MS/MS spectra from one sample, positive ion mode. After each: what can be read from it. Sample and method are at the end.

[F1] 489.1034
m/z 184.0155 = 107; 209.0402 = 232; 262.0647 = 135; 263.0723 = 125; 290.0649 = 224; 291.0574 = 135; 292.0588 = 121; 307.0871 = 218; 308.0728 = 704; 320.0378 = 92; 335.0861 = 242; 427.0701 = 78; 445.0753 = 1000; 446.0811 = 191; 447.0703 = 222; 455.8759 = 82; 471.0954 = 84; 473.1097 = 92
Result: Ranked ion formulas (unconfirmed): C15H25N2O14S+ (90% of fragment height). tR 165 s.

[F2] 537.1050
m/z 136.0370 = 127; 156.0135 = 143; 215.0750 = 73; 259.1684 = 73; 274.0460 = 86; 306.0509 = 91; 308.0807 = 141; 321.0451 = 198; 445.0708 = 241; 446.0712 = 105; 456.3115 = 89; 457.0880 = 75; 471.0897 = 107 C20H19N6O4S2+ loss of CH6OS; 473.1059 = 1000; 474.1067 = 261; 479.7956 = 91; 520.0950 = 102; 537.0991 = 84 C21H25N6O5S3+ (precursor)
Result: Tentative composition C21H25N6O5S3+. tR 181 s.

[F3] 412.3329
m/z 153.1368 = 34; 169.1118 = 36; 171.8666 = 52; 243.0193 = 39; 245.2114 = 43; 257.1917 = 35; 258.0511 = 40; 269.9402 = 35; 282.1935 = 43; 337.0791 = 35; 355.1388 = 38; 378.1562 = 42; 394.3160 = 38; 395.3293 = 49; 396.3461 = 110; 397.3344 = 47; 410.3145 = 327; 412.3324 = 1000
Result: Tentative composition C26H42N3O+. A better scan would help confirm this. tR 196 s.

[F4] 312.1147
m/z 223.9807 = 26; 241.0755 = 46 C17H9N2+ loss of C3H5NO; 242.0167 = 24; 242.0840 = 65; 255.0901 = 30; 266.0791 = 25; 268.0913 = 372; 269.0961 = 177; 270.0926 = 40 C19H12NO+ loss of CH2N2; 280.0905 = 143; 281.0997 = 284; 282.1038 = 71; 285.1064 = 34; 296.0842 = 144 C19H10N3O+ loss of CH4; 297.0919 = 1000; 298.0922 = 161; 299.1005 = 53; 312.1128 = 38 C20H14N3O+ (precursor)
Result: Tentative composition C20H14N3O+. tR 235 s.

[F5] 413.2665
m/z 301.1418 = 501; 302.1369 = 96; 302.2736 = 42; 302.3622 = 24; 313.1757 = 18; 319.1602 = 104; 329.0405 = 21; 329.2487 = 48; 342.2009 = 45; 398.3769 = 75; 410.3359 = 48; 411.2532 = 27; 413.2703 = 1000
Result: Ranked ion formulas (unconfirmed): C21H37N2O6+ (41% of fragment height). tR 327 s.

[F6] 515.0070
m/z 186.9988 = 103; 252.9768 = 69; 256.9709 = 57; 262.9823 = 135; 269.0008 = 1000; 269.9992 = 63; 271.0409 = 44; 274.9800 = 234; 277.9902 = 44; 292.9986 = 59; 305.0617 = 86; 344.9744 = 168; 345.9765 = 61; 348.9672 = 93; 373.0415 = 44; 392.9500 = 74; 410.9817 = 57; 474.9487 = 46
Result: Ranked ion formulas (unconfirmed): C18H15N2O12S2+ (90% of fragment height). tR 400 s.

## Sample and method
Mass spectrometer: microQTOF
Method: microQTOF
Run type: standard
Dataset: Freshwater Cyanobacteria Standards University of Hawaii at Manoa
